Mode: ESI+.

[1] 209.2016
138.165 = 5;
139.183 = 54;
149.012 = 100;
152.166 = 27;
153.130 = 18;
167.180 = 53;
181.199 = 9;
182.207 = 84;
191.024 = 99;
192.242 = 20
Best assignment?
Composition C13H25N2+; not identified further. This scan alone may not settle the call. Some main peaks are unassigned, so the spectrum may be mixed. Retention 1415 s.

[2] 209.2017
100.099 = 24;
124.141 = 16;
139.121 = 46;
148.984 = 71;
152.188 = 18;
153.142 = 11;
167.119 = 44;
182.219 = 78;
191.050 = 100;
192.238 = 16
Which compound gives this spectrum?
Composition C13H25N2+; not identified further. This scan alone may not settle the call. Some main peaks are unassigned, so the spectrum may be mixed. Retention 1426 s.

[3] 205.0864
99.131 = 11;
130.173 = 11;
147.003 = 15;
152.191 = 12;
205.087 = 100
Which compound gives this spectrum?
Tentative composition C12H13O3+. This scan alone may not settle the call. Retention 1428 s.

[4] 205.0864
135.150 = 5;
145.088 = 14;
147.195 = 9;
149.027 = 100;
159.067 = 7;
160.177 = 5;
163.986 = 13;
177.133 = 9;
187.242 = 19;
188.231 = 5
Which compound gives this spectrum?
Tentative composition C12H13O3+. This scan alone may not settle the call. Some main peaks are unassigned, so the spectrum may be mixed. Retention 1429 s.

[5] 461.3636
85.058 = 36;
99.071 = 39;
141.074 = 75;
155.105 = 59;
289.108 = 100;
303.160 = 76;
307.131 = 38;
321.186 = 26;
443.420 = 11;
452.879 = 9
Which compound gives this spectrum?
Tentative composition C29H49O4+. This scan alone may not settle the call. Some main peaks are unassigned, so the spectrum may be mixed. Retention 1430 s.

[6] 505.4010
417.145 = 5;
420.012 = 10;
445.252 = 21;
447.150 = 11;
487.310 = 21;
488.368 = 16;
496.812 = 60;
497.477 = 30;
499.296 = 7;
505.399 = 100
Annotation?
Tentative composition C30H53N2O4+. This scan alone may not settle the call. Retention 1437 s.

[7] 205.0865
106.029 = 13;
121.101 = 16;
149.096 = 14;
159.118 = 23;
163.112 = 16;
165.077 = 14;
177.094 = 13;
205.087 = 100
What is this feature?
Tentative composition C12H13O3+. This scan alone may not settle the call. Retention 1438 s.

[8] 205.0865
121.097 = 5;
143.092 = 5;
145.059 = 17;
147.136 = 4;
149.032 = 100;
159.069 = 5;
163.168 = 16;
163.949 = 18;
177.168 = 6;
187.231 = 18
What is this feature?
Tentative composition C12H13O3+. This scan alone may not settle the call. Some main peaks are unassigned, so the spectrum may be mixed. Retention 1438 s.

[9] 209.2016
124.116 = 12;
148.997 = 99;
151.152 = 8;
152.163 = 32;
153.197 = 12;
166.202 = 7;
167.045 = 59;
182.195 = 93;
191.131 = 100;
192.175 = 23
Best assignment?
Tentative composition C13H25N2+. This scan alone may not settle the call. Some main peaks are unassigned, so the spectrum may be mixed. Retention 1440 s.

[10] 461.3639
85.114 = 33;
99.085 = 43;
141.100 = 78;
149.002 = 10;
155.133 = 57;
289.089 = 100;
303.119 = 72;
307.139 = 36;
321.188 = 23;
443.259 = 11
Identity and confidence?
Tentative composition C29H49O4+. This scan alone may not settle the call. Some main peaks are unassigned, so the spectrum may be mixed. Retention 1441 s.

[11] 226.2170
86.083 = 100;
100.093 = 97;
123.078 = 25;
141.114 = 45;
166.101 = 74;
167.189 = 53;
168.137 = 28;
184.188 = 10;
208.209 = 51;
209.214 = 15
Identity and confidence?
Tentative composition C14H28NO+. This scan alone may not settle the call. Some main peaks are unassigned, so the spectrum may be mixed. Retention 1442 s.

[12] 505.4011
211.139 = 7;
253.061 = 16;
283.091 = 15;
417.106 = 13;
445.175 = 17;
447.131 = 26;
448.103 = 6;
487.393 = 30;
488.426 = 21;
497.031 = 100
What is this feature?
Tentative composition C30H53N2O4+. This scan alone may not settle the call. Retention 1447 s.

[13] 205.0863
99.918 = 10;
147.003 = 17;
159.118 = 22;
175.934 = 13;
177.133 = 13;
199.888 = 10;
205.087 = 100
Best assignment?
Composition C12H13O3+; not identified further. This scan alone may not settle the call. Retention 1450 s.

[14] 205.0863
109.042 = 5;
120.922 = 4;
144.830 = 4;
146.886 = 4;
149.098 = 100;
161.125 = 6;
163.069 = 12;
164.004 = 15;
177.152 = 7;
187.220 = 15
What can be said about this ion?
Tentative composition C12H13O3+. This scan alone may not settle the call. Some main peaks are unassigned, so the spectrum may be mixed. Retention 1451 s.

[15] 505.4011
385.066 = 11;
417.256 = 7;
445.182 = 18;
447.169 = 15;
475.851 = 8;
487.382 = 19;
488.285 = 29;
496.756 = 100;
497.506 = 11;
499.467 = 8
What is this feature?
Tentative composition C30H53N2O4+. This scan alone may not settle the call. Some main peaks are unassigned, so the spectrum may be mixed. Retention 1459 s.

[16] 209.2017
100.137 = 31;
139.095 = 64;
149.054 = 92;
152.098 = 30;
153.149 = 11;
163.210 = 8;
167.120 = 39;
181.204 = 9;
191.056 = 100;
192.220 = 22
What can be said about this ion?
Composition C13H25N2+; not identified further. This scan alone may not settle the call. Some main peaks are unassigned, so the spectrum may be mixed. Retention 1461 s.

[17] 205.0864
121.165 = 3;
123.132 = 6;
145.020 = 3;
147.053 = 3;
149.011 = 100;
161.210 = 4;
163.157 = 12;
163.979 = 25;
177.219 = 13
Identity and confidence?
Tentative composition C12H13O3+. This scan alone may not settle the call. Some main peaks are unassigned, so the spectrum may be mixed. Retention 1462 s.

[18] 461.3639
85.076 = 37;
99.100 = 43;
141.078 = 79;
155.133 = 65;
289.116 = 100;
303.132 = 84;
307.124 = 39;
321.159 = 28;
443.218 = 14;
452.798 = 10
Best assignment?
Tentative composition C29H49O4+. This scan alone may not settle the call. Some main peaks are unassigned, so the spectrum may be mixed. Retention 1463 s.

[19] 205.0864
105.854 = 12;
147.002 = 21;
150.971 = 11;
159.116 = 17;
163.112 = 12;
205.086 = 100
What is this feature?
Tentative composition C12H13O3+. This scan alone may not settle the call. Retention 1470 s.

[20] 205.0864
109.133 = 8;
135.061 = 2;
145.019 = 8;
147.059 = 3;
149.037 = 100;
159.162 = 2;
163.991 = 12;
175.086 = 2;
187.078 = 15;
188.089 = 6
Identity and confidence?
Tentative composition C12H13O3+. This scan alone may not settle the call. Some main peaks are unassigned, so the spectrum may be mixed. Retention 1471 s.

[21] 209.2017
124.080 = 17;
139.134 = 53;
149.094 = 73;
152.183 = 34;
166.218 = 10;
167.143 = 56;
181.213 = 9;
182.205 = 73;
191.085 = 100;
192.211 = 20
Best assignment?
Composition C13H25N2+; not identified further. This scan alone may not settle the call. Some main peaks are unassigned, so the spectrum may be mixed. Retention 1472 s.

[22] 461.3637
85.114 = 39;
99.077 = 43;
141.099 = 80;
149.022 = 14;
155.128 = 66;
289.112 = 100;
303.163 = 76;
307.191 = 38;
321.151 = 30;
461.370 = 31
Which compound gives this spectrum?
Tentative composition C29H49O4+. This scan alone may not settle the call. Some main peaks are unassigned, so the spectrum may be mixed. Retention 1473 s.

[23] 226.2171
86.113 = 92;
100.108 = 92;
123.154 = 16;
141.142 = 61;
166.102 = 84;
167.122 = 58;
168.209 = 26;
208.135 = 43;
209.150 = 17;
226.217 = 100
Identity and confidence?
Tentative composition C14H28NO+. This scan alone may not settle the call. Some main peaks are unassigned, so the spectrum may be mixed. Retention 1474 s.

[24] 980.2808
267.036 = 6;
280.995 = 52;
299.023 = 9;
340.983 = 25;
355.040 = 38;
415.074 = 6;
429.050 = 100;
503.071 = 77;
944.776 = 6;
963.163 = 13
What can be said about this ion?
Likely siloxane background ion. This scan alone may not settle the call. Estimated probability 0.93. Retention 1478 s.

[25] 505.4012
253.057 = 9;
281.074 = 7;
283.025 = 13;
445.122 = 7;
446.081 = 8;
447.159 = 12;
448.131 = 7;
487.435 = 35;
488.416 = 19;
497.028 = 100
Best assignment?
Tentative composition C30H53N2O4+. This scan alone may not settle the call. Some main peaks are unassigned, so the spectrum may be mixed. Retention 1480 s.

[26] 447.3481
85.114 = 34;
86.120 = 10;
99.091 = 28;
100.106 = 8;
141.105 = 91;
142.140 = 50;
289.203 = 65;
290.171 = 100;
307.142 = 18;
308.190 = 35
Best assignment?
Tentative composition C28H47O4+. This scan alone may not settle the call. Some main peaks are unassigned, so the spectrum may be mixed. Retention 1481 s.

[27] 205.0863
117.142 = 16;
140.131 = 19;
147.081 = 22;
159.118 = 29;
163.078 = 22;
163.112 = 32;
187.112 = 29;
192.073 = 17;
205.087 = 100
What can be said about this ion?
Tentative composition C12H13O3+. This scan alone may not settle the call. Retention 1482 s.

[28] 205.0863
133.040 = 3;
149.023 = 100 C8H5O3+ loss of C4H8;
159.106 = 5;
161.183 = 3;
164.057 = 12;
177.124 = 7
Annotation?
Tentative composition C12H13O3+. Estimated probability 0.82. Retention 1483 s.

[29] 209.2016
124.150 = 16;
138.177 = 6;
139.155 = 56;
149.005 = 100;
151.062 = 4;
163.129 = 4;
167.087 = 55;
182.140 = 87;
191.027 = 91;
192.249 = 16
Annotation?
Tentative composition C13H25N2+. This scan alone may not settle the call. Some main peaks are unassigned, so the spectrum may be mixed. Retention 1493 s.

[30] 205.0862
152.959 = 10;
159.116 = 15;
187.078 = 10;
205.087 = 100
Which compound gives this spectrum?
Tentative composition C12H13O3+. This scan alone may not settle the call. Retention 1493 s.

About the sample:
Instrument: LTQ Velos ETD
Study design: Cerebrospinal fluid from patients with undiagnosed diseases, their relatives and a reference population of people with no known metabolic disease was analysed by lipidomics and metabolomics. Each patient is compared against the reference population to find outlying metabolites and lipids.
Method: LC-MS/MS lipidomics, positive mode
Run type: blank
Study: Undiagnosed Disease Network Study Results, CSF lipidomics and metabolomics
